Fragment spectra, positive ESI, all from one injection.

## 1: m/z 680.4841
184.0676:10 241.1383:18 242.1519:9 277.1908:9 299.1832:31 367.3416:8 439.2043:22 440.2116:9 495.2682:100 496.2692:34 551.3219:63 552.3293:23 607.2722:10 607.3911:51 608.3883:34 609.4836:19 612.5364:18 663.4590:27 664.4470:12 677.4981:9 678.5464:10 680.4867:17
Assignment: Ion formula probably C42H67NO4P+. A better scan would help confirm this. Estimated probability 0.51. Retention 9.8 min.
Assigned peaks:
m/z 277.1908 C14H30O3P+
m/z 439.2043 C26H32O4P+
m/z 495.2682 C30H40O4P+ loss of C12H27N
m/z 551.3219 C34H48O4P+ loss of C8H19N
m/z 607.3911 C38H56O4P+ loss of C4H11N
m/z 608.3883 C37H55NO4P+ loss of C5H12
m/z 664.4470 C41H63NO4P+ loss of CH4

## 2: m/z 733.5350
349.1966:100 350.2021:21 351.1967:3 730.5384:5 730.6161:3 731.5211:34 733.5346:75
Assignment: Tentative formulas, best first: C40H78O9P+, score 0.23. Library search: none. Retention 9.9 min.

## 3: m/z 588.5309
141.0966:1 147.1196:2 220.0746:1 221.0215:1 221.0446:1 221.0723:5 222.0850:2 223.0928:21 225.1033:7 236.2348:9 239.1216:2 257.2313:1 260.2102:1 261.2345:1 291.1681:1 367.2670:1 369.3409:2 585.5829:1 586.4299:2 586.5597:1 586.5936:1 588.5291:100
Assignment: Ion formula probably C38H70NO3+. A better scan would help confirm this. Retention 9.9 min.

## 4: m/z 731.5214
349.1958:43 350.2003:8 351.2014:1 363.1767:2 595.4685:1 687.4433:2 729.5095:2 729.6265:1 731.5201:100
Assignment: Tentative formulas, best first: C40H76O9P+, score 0.08. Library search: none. Retention 9.9 min.

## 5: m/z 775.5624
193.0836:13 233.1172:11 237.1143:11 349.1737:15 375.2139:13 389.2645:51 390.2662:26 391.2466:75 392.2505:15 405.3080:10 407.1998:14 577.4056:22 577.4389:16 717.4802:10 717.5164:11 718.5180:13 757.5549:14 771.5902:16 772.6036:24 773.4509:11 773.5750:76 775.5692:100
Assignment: Losses from the precursor: H2O to 757.5549. No formula scored well. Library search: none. Retention 10.0 min.

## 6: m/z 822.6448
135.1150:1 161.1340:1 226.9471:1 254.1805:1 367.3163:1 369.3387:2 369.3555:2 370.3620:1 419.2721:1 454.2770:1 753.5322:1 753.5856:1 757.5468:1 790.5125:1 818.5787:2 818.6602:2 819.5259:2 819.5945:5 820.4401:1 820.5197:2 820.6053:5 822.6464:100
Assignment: Ion formula probably C46H89NNaO9+. A better scan would help confirm this. Retention 10.1 min.

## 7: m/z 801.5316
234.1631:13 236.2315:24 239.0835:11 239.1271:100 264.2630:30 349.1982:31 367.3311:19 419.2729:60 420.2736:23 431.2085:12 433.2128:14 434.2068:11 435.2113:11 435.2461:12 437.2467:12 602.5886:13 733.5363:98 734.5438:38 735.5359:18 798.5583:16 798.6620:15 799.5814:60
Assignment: Ion formula probably C45H79NaO8P+. This ion alone may not settle the call. Retention 10.2 min.

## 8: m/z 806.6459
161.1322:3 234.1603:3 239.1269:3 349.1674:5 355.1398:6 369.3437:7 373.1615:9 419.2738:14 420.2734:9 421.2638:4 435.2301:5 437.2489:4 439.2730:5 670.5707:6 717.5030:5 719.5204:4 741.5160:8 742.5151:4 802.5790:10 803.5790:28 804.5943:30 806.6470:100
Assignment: Ion formula probably C48H88NO8+. A better scan would help confirm this. Retention 10.3 min.

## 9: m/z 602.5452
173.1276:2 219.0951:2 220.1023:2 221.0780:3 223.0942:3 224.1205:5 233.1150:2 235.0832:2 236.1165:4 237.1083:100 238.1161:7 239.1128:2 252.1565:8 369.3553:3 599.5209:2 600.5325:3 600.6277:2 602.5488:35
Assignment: Composition C37H73NNaO3+; not identified further. This ion alone may not settle the call. Much of the strong signal is not assigned to this ion. Retention 10.3 min.

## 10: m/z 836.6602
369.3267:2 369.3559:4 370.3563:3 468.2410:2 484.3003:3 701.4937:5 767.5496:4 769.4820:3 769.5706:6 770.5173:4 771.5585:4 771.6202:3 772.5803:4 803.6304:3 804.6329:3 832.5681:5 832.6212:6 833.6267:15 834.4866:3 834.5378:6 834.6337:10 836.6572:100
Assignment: Ion formula probably C47H91NNaO9+. This ion alone may not settle the call. Retention 10.5 min.

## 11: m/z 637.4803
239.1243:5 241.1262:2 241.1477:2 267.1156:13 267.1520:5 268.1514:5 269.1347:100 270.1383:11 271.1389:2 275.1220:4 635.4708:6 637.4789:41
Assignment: Ion formula probably C39H66NaO5+. Estimated probability 0.51. Retention 10.6 min.
Assigned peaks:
m/z 239.1243 C11H20NaO4+
m/z 269.1347 C12H22NaO5+
m/z 637.4789 C39H66NaO5+ (precursor)
Ranked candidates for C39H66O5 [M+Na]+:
CC(C)CCCC(C)C1CCC2C3CC=C4CC(OC(=O)CCCCCCCCC(=O)OCCO)CCC4(C)C3CCC12C 16%
not listed 84%

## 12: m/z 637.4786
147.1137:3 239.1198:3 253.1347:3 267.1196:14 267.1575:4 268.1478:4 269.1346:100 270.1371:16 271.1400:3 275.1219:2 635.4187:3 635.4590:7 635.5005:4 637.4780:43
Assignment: Ion formula probably C39H66NaO5+. Estimated probability 0.51. Retention 10.6 min.
Assigned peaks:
m/z 269.1346 C12H22NaO5+
m/z 637.4780 C39H66NaO5+ (precursor)
Ranked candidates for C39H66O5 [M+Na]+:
CC(C)CCCC(C)C1CCC2C3CC=C4CC(OC(=O)CCCCCCCCC(=O)OCCO)CCC4(C)C3CCC12C 16%
not listed 84%

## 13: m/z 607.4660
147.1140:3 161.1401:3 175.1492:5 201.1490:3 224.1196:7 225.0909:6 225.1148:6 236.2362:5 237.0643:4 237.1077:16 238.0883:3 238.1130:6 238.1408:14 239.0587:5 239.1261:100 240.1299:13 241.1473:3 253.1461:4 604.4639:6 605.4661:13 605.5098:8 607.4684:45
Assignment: Ion formula probably C38H64NaO4+. Estimated probability 0.51. Retention 10.6 min.
Assigned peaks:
m/z 175.1492 C13H19+
m/z 225.0909 C15H13O2+
m/z 237.1077 C11H18NaO4+
m/z 607.4684 C38H64NaO4+ (precursor)

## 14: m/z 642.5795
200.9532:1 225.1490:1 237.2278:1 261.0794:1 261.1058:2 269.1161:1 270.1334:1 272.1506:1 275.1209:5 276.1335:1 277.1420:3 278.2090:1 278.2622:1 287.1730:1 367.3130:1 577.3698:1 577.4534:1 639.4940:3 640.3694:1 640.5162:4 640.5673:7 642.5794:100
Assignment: Ion formula probably C42H76NO3+. A better scan would help confirm this. Retention 10.6 min.

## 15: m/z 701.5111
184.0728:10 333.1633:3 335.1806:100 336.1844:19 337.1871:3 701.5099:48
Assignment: Tentative formulas, best first: C37H74NaO10+, score 0.19. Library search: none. Retention 10.6 min.

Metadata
Source given for the study: animalia
Acquired on: maXis
Preparation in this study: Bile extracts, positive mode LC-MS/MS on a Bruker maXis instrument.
Material: intestine
Method: positive mode LC-MS/MS, maXis
Project: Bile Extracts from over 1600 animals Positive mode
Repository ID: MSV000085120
